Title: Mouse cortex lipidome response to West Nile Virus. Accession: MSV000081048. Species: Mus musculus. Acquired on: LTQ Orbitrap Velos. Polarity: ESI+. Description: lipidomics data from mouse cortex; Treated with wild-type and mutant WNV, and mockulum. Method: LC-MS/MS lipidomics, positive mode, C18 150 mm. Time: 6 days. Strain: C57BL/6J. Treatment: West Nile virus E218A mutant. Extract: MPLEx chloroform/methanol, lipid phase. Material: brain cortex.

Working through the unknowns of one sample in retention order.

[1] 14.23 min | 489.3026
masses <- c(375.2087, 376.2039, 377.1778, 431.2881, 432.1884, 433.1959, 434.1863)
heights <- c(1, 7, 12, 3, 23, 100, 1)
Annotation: Ion formula probably C29H44O4P+. What was isolated is the M+2 isotope of that ion.

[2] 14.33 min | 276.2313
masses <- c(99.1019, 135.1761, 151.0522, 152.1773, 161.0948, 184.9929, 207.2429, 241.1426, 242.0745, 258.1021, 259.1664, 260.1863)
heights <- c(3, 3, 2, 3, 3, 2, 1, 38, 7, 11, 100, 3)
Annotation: The ion is C18H30NO+. A better scan would help confirm this. Much of the strong signal is not assigned to this ion.

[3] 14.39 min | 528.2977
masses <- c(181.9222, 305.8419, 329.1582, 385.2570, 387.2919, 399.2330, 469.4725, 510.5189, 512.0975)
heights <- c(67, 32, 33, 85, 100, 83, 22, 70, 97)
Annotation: Ion formula probably C27H45NO7P+. What was isolated is the M+2 isotope of that ion.

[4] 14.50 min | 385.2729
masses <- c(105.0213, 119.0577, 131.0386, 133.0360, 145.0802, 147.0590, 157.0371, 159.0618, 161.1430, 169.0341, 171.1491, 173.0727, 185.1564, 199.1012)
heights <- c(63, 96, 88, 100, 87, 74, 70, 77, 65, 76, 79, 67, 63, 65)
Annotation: The ion is C25H37O3+. A better scan would help confirm this. Much of the strong signal is not assigned to this ion.

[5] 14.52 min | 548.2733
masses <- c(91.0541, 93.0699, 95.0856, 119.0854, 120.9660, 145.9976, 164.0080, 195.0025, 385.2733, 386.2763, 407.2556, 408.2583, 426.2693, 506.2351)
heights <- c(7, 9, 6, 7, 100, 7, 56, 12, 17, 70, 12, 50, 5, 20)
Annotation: The ion is C27H44NNaO7P+.

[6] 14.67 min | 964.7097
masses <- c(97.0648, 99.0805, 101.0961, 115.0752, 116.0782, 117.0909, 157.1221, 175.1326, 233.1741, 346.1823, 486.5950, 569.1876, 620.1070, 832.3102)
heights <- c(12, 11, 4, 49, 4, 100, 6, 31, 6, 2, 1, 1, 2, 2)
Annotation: Likely CC(O)COC(C)COC(C)COC(C)COC(C)COC(C)COC(C)COC(C)COC(C)COC(C)COC(C)COC(C)COC(C)COC(C)COC(C)COC(C)CO (C48H98O17, [M+NH4]+). Class: Organooxygen compounds. (p = 0.74).
Candidates for C48H98O17 [M+NH4]+, with the chance of each: CC(O)COC(C)COC(C)COC(C)COC(C)COC(C)COC(C)COC(C)COC(C)COC(C)COC(C)COC(C)COC(C)COC(C)COC(C)COC(C)CO: 74% | other: 26%
Peak assignments: 233.1741 C12H25O4+ | 175.1326 C9H19O3+ | 157.1221 C9H17O2+ | 117.0909 C6H13O2+ | 115.0752 C6H11O2+ | 99.0805 C6H11O+ | 97.0648 C6H9O+

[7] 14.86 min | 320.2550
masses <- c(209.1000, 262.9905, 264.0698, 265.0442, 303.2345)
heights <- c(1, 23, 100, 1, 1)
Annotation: The ion is C18H35NNaO2+. This ion alone may not settle the call. Much of the strong signal is not assigned to this ion.

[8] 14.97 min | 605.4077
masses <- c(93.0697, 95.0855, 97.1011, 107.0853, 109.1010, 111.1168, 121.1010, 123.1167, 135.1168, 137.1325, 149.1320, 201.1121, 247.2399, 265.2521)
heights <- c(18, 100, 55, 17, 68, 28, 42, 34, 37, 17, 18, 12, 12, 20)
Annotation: By mass alone: 149.1320 C11H17+, 137.1325 C10H17+, 135.1168 C10H15+, 123.1167 C9H15+, 121.1010 C9H13+, 111.1168 C8H15+, 109.1010 C8H13+, 107.0853 C8H11+, 97.1011 C7H13+, 95.0855 C7H11+, 93.0697 C7H9+. Ranked ion formulas (unconfirmed): C32H61O8S+ 0.27. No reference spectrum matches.

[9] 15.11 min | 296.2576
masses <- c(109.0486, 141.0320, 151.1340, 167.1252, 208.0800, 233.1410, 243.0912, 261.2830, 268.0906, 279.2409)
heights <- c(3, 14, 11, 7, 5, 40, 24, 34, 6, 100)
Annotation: Ion formula probably C18H34NO2+. Much of the strong signal is not assigned to this ion.

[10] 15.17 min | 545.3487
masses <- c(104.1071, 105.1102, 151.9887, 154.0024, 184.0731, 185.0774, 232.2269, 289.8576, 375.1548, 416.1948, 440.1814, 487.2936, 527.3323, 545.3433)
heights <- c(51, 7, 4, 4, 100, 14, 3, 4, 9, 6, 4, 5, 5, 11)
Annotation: Ion formula probably C31H50N2O4P+. This ion alone may not settle the call. (p = 0.55).
Peak assignments: 184.0731 C5H15NO4P+ | 104.1071 C5H14NO+

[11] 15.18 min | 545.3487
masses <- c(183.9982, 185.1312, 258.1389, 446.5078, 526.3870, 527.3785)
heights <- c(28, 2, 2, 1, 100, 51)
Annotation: Ion formula probably C31H50N2O4P+. This ion alone may not settle the call. Much of the strong signal is not assigned to this ion.

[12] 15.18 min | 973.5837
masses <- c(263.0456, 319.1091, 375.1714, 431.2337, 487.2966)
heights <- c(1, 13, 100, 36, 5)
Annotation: Ion formula probably C58H87O8P2+. (p = 0.83).
Candidates for C29H43O4P [2M+H]+, with the chance of each: CC(C)(C)c1cc2c(c(C(C)(C)C)c1)OP(=O)(O)Oc1c(cc(C(C)(C)C)cc1C(C)(C)C)C2: 30% | other: 70%
Peak assignments: 375.1714 C21H28O4P+ | 319.1091 C17H20O4P+

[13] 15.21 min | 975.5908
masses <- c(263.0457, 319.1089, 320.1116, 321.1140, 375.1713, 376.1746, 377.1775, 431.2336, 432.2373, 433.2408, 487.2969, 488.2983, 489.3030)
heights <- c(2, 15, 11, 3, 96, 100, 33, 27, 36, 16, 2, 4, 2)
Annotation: Ion formula probably C58H87O8P2+. What was isolated is the M+2 isotope of that ion.

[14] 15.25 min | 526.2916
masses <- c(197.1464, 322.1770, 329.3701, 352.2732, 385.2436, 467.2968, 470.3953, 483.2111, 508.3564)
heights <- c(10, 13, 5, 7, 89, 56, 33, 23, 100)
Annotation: The ion is C27H45NO7P+. A better scan would help confirm this.

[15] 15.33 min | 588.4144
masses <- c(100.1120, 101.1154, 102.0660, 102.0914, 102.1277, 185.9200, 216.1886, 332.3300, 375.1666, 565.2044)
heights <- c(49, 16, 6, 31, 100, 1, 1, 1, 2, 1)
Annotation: By mass alone: 102.1277 C6H16N+, 102.0914 C5H12NO+, 102.0660 C3H8N3O+, 100.1120 C6H14N+. Ranked ion formulas (unconfirmed): C37H54N3O3+ 0.22. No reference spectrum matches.

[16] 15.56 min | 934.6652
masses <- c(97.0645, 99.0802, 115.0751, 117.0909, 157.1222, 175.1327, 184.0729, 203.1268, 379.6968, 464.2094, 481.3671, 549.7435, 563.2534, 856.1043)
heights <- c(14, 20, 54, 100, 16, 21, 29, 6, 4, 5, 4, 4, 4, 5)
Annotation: By mass alone: 157.1222 C9H17O2+, 117.0909 C6H13O2+. Formula: undetermined. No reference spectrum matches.

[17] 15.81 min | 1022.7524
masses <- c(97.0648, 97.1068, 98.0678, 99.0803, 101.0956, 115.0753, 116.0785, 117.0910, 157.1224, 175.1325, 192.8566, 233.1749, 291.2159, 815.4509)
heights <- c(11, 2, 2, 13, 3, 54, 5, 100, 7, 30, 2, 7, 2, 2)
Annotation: Tentatively CC(O)COC(C)COC(C)COC(C)COC(C)COC(C)COC(C)COC(C)COC(C)COC(C)COC(C)COC(C)COC(C)COC(C)COC(C)COC(C)COC(C)CO (C51H104O18, [M+NH4]+). (p = 0.59).
Candidates for C51H104O18 [M+NH4]+, with the chance of each: CC(O)COC(C)COC(C)COC(C)COC(C)COC(C)COC(C)COC(C)COC(C)COC(C)COC(C)COC(C)COC(C)COC(C)COC(C)COC(C)COC(C)CO: 59% | other: 41%
Peak assignments: 233.1749 C12H25O4+ | 175.1325 C9H19O3+ | 157.1224 C9H17O2+ | 117.0910 C6H13O2+ | 115.0753 C6H11O2+ | 99.0803 C6H11O+ | 97.0648 C6H9O+

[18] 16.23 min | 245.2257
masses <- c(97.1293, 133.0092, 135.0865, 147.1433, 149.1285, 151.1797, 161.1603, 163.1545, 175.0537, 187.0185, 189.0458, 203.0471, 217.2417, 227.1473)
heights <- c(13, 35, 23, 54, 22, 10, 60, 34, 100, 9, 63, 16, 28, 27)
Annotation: The ion is C18H29+. A better scan would help confirm this. Much of the strong signal is not assigned to this ion.

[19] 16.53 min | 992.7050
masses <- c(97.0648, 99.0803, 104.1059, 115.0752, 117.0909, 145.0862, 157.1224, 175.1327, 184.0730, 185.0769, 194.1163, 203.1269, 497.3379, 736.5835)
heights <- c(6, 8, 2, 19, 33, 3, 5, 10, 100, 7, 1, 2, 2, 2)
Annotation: By mass alone: 157.1224 C9H17O2+, 117.0909 C6H13O2+, 115.0752 C6H11O2+, 97.0648 C6H9O+. Formula: undetermined. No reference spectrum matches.

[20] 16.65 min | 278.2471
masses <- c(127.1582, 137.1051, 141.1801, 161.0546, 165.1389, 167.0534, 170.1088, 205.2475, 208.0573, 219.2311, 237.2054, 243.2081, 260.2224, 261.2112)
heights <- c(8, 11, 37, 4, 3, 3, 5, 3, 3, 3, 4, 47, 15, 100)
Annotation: The ion is C18H32NO+. A better scan would help confirm this.

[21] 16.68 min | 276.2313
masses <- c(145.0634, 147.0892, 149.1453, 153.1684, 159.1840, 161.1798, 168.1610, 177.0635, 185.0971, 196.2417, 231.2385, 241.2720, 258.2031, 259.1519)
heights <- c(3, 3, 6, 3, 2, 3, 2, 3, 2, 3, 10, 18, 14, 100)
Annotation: The ion is C18H30NO+. A better scan would help confirm this. Much of the strong signal is not assigned to this ion.

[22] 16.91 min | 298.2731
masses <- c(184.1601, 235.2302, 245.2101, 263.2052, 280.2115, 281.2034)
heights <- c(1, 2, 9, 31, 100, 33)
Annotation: Ion formula probably C18H36NO2+. Much of the strong signal is not assigned to this ion.

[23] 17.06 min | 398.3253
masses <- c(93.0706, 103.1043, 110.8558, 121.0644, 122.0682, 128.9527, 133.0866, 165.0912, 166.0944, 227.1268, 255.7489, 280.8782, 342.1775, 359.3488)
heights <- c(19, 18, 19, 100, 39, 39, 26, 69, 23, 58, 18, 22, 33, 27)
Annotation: Ion formula probably C23H44NO4+.

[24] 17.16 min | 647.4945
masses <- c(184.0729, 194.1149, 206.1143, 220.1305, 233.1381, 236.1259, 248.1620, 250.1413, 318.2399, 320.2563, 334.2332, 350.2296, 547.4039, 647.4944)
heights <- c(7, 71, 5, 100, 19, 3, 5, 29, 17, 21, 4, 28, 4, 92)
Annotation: Likely formula C36H68N2O6 ([M+Na]+, ion C36H68N2NaO6+). (p = 0.77).
Peak assignments: 647.4944 C36H68N2NaO6+ precursor | 350.2296 C18H33NNaO4+ | 320.2563 C18H35NNaO2+ | 318.2399 C18H33NNaO2+ | 250.1413 C12H21NNaO3+ | 248.1620 C13H23NNaO2+ | 233.1381 C11H21O5+ | 220.1305 C11H19NNaO2+ | 206.1143 C10H17NNaO2+ | 194.1149 C9H17NNaO2+

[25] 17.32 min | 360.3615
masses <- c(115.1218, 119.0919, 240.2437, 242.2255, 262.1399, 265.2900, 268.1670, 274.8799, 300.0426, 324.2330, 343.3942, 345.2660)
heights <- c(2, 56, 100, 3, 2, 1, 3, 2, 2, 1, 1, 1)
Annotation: The ion is C25H46N+. A better scan would help confirm this. Much of the strong signal is not assigned to this ion.

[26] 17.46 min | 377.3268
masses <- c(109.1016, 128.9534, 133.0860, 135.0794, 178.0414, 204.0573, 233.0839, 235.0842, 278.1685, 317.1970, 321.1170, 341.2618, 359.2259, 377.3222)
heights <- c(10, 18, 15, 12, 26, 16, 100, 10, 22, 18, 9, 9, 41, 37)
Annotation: By mass alone: 133.0860 C6H13O3+, 109.1016 C8H13+. Possible markers: 133.0860 (polyethylene glycol unit). Formula: undetermined. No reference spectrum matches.

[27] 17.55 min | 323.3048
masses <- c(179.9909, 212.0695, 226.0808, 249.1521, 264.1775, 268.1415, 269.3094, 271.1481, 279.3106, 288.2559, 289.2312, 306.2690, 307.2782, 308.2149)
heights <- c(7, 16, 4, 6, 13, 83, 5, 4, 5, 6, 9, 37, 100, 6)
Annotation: Ion formula probably C20H39N2O+. A better scan would help confirm this. Much of the strong signal is not assigned to this ion.

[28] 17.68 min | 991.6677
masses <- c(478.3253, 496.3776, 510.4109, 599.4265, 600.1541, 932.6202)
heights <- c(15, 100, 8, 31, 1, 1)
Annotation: The ion is C48H101N2O14P2+. A better scan would help confirm this. (p = 0.97).
Peak assignments: 599.4265 C30H64O9P+

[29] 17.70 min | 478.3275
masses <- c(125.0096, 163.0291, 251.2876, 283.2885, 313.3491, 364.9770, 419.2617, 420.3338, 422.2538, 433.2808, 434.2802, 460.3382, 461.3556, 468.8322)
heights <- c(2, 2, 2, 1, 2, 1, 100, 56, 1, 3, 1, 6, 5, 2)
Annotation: The ion is C24H49NO6P+. A better scan would help confirm this.
